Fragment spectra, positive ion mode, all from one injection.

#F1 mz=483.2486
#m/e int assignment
81.0698 2 C6H9+
93.0702 2 C7H9+
95.0852 2 C7H11+
107.0858 2 C8H11+
148.9977 33 C2H7NaO4P+
223.0357 2
335.2598 10
336.2628 3
357.2452 3
483.2484 100 C23H41NaO7P+ (precursor)
-> [M+Na]+ of C23H41O7P; a weak lead is CCC=CCC=CCC=CCCCCCCCC(=O)OCC(O)COP(=O)(O)OCC or something close to it. (p = 0.52). Observed at 7.5 min.
Possible structures for C23H41O7P [M+Na]+ (probability): CCC=CCC=CCC=CCCCCCCCC(=O)OCC(O)COP(=O)(O)OCC (0.43) | CCC=CCC=CCC=CCCCCCCCC(=O)OC(CO)COP(=O)(O)OCC (in silico) (0.03) | not listed (0.54)

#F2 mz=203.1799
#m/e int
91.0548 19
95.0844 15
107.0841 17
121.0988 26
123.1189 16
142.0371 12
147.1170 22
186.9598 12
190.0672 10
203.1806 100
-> Ion formula probably C15H23+. Observed at 7.7 min.

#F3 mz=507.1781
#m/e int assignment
170.9808 3
229.0875 3
251.0673 16 C14H12NaO3+
265.0846 23 C15H14NaO3+
281.0798 31 C17H13O4+
282.0824 3
299.0872 5
505.2326 10
505.3089 3
507.1774 100 C30H28NaO6+ (precursor)
-> Ion formula probably C30H28NaO6+. A better scan would help confirm this. (p = 0.84). Observed at 7.8 min.

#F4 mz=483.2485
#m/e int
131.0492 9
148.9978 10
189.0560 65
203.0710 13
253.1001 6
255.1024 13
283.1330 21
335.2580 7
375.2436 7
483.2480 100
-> The ion is C23H41NaO7P+. Another ion of the same compound would help confirm this. Observed at 7.8 min.

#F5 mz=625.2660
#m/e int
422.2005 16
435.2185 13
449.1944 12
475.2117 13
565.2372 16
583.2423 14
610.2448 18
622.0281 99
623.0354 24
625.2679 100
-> Ion formula probably C35H37N4O7+. A better scan would help confirm this. Observed at 7.4 min.

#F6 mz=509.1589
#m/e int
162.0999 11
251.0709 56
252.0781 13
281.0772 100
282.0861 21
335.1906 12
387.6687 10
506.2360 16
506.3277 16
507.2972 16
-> Unassigned. Observed at 7.6 min.

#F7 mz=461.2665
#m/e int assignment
98.9833 12 H4O4P+
127.0167 14
155.0081 10
183.0419 93 C5H12O5P+
201.0517 12 C5H14O6P+
261.2215 14 C18H29O+
335.2577 100 C21H35O3+
336.2658 25 C21H36O3+•
443.2569 7 C23H40O6P+ (loss of H2O)
459.2498 17
-> [M+H]+ of C23H41O7P; a weak lead is CCC=CCC=CCC=CCCCCCCCC(=O)OCC(O)COP(=O)(O)OCC or something close to it. (p = 0.53). Observed at 7.8 min.
Possible structures for C23H41O7P [M+H]+ (probability): CCC=CCC=CCC=CCCCCCCCC(=O)OCC(O)COP(=O)(O)OCC (0.53) | CCC=CCC=CCC=CCCCCCCCC(=O)OC(CO)COP(=O)(O)OCC (in silico) (0.03) | not listed (0.44)

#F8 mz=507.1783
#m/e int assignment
251.0687 9 C14H12NaO3+
259.0997 2
265.0841 35 C15H14NaO3+
266.0883 5
281.0799 19 C17H13O4+
299.0930 3
459.1853 3
505.2311 8
505.3110 2
507.1776 100 C30H28NaO6+ (precursor)
-> Ion formula probably C30H28NaO6+. A better scan would help confirm this. (p = 0.84). Observed at 7.8 min.

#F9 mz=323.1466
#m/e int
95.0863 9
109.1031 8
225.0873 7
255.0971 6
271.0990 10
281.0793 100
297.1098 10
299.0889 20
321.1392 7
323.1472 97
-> Ion formula probably C15H24NaO6+. This spectrum alone may not be enough to confirm it. Some main peaks are unassigned, so the spectrum may be mixed. Observed at 7.6 min.

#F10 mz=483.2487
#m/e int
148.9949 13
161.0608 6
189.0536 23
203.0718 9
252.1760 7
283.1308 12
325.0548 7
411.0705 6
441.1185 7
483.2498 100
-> The ion is C23H41NaO7P+. Another ion of the same compound would help confirm this. Observed at 7.8 min.

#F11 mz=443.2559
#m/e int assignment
98.9845 16 H4O4P+
137.0959 6 C9H13O+
145.1130 6
155.0099 35 C3H8O5P+
165.1261 6
183.0421 100 C5H12O5P+
261.2214 22 C18H29O+
419.1769 6
441.1158 6
443.2596 15 C23H40O6P+ (precursor)
-> Ion formula probably C23H40O6P+. Another ion of the same compound would help confirm this. (p = 0.76). Observed at 7.5 min.

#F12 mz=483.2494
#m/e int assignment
131.0476 16 C7H8NaO+
148.9990 15
189.0551 33 C11H9O3+
203.0710 14 C12H11O3+
251.0652 7 C7H17NaO6P+
259.0952 8 C8H20O7P+
283.1314 13 C11H24O6P+
377.1028 7
481.3648 6
483.2477 100 C23H41NaO7P+ (precursor)
-> [M+Na]+ of C23H41O7P; a weak lead is CCC=CCC=CCC=CCCCCCCCC(=O)OCC(O)COP(=O)(O)OCC or something close to it. Another ion of the same compound would help confirm this. (p = 0.50). Observed at 7.8 min.

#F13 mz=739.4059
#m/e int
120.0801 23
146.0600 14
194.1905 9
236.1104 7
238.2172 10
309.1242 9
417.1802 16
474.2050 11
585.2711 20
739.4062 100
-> Unassigned. Observed at 7.5 min.

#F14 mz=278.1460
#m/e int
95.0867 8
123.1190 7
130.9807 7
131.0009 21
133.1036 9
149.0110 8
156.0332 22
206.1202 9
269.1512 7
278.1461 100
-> Unassigned. Observed at 7.5 min.

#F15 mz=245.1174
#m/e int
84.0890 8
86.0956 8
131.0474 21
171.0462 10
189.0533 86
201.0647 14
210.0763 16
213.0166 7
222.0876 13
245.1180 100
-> Ion C15H17O3+, likely [M+H]+ of C15H16O3; structure open. Observed at 7.8 min.

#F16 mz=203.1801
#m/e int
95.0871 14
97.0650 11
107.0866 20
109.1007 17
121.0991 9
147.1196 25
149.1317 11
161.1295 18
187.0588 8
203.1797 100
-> Ion formula probably C15H23+. Observed at 7.7 min.

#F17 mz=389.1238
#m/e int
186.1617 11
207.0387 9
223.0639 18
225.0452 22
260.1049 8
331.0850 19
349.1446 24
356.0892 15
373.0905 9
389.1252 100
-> Ion formula probably C20H21O8+. A better scan would help confirm this. Observed at 7.8 min.

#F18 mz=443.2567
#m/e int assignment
137.0591 7 C8H9O2+
155.0101 53 C3H8O5P+
183.0424 100 C5H12O5P+
184.0475 10
191.1397 8
243.2197 8
261.2219 17 C18H29O+
441.1106 11
441.2184 7
441.2488 15
-> Ion formula probably C23H40O6P+. Another ion of the same compound would help confirm this. (p = 0.65). Observed at 7.5 min.

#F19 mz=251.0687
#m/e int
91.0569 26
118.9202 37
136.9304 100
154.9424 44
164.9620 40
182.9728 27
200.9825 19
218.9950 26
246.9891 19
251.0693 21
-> Ion formula probably C14H12NaO3+. Another ion of the same compound would help confirm this. Some main peaks are unassigned, so the spectrum may be mixed. Observed at 7.5 min.

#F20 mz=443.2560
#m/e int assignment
85.0597 6
98.9828 14
155.0108 37 C3H8O5P+
177.0910 6 C11H13O2+
183.0422 100 C5H12O5P+
244.0548 7
261.2272 8
406.1946 6
440.2617 10
441.1946 7
-> Ion formula probably C23H40O6P+. Another ion of the same compound would help confirm this. (p = 0.87). Observed at 7.6 min.

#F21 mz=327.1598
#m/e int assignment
185.0612 4
211.0768 3
239.0697 12 C15H11O3+ (loss of C5H12O)
241.0512 7
259.0974 3 C15H15O4+ (loss of C5H8)
271.0964 20 C16H15O4+ (loss of C4H8)
272.0993 7
285.1140 18
297.1119 13 C18H17O4+ (loss of C2H6)
327.1595 100 C20H23O4+ (precursor)
-> Ion C20H23O4+, likely [M+H]+ of C20H22O4; structure open. A better scan would help confirm this. (p = 0.81). Observed at 7.5 min.
Possible structures for C20H22O4 [M+H]+ (probability): Dentatin, C=CC(C)(C)c1c2c(c(OC)c3ccc(=O)oc13)C=CC(C)(C)O2 (0.08) | C=CC(C)(C)c1c(OC)c2c(c3ccc(=O)oc13)OC(C)(C)C=C2 (0.04) | not listed (0.88)

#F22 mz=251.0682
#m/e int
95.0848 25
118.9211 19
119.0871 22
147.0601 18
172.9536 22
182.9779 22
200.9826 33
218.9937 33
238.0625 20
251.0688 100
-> Unassigned. Observed at 7.6 min.

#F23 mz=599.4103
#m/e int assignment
147.0819 9
161.1350 8
165.0922 23
166.0945 6
203.1425 8 C14H19O+
221.1535 59 C14H21O2+
222.1586 7
247.1681 8
419.2957 6 C29H39O2+
599.4108 100 C40H55O4+ (precursor)
-> Ion formula probably C40H55O4+. A better scan would help confirm this. (p = 0.81). Observed at 7.7 min.

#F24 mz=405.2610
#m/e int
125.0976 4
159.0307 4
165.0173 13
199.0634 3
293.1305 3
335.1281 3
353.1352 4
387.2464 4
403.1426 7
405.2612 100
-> Ion formula probably C22H38NaO5+. A better scan would help confirm this. Observed at 7.4 min.

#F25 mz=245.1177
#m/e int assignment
131.0508 24
146.0623 10
159.0424 10
161.0664 8
181.1211 7
189.0552 85 C11H9O3+ (loss of C4H8)
190.0559 8
199.0825 7
216.0759 9
245.1186 100 C15H17O3+ (precursor)
-> Tentatively Osthole, COc1ccc2ccc(=O)oc2c1CC=C(C)C (C15H16O3, [M+H]+). (p = 0.59). Observed at 7.7 min.
Possible structures for C15H16O3 [M+H]+ (probability): Osthole, COc1ccc2ccc(=O)oc2c1CC=C(C)C (0.59) | 7-methoxy-8-pent-2-enylchromen-2-one, CCC=CCc1c(OC)ccc2ccc(=O)oc12 (0.04) | 2-methoxy-8-(3-methylbut-2-enyl)chromen-4-one, COc1cc(=O)c2cccc(CC=C(C)C)c2o1 (0.04) | not listed (0.33)

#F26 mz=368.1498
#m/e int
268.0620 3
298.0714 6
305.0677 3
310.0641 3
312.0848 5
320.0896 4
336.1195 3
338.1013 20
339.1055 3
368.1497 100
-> Ion C21H22NO5+, likely [M+H]+ of C21H21NO5; structure open. Observed at 7.7 min.

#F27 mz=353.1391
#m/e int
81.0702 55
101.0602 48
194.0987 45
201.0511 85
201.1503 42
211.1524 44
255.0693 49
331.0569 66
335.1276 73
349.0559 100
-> Ion formula probably C21H21O5+. A better scan would help confirm this. Some main peaks are unassigned, so the spectrum may be mixed. Observed at 7.7 min.

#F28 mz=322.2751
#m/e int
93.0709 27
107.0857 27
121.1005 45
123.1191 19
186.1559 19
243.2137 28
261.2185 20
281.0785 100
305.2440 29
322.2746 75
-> Ion formula probably C20H36NO2+. Some main peaks are unassigned, so the spectrum may be mixed. Observed at 7.6 min.

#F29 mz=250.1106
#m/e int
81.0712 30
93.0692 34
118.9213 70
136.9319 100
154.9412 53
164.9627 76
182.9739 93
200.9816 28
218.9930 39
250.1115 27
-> Ion formula probably C9H17N5NaS+. A better scan would help confirm this. Some main peaks are unassigned, so the spectrum may be mixed. Observed at 7.5 min.

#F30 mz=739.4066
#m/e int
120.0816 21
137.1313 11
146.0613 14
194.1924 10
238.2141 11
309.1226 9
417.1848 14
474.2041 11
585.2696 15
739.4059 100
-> Unknown. Observed at 7.5 min.

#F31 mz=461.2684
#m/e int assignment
107.0860 10 C8H11+
119.0842 9
127.0146 27 C2H8O4P+
155.0105 31 C3H8O5P+
183.0427 79 C5H12O5P+
184.0477 10
201.0526 27 C5H14O6P+
335.2592 100 C21H35O3+
336.2650 24
459.3286 37
-> Ion C23H42O7P+, likely [M+H]+ of C23H41O7P; structure open. A better scan would help confirm this. (p = 0.72). Observed at 7.7 min.
Possible structures for C23H41O7P [M+H]+ (probability): CCC=CCC=CCC=CCCCCCCCC(=O)OCC(O)COP(=O)(O)OCC (0.30) | CCCCCC=CCC=CCC=CCCCCC(=O)OCC(O)COP(=O)(O)OCC (0.25) | not listed (0.45)

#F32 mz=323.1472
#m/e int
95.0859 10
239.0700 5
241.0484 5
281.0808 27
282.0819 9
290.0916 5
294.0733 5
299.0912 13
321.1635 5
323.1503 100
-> Low-mass fragments fit 95.0859 C7H11+. Observed at 7.7 min.

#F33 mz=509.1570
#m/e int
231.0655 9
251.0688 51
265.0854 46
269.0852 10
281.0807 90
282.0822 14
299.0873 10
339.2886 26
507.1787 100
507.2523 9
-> Likely metal adduct ion. (p = 0.55). Observed at 7.7 min.

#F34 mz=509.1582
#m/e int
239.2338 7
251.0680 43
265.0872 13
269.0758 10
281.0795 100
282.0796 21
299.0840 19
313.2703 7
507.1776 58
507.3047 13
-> Likely metal adduct ion. (p = 0.55). Observed at 7.8 min.

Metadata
Species: Citrus sinensis
Instrument: maXis 4G
Preparation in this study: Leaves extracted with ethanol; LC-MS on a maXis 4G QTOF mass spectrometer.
Extract: ethanol
Method: maXis 4G LC-MS
Material: leaf
Data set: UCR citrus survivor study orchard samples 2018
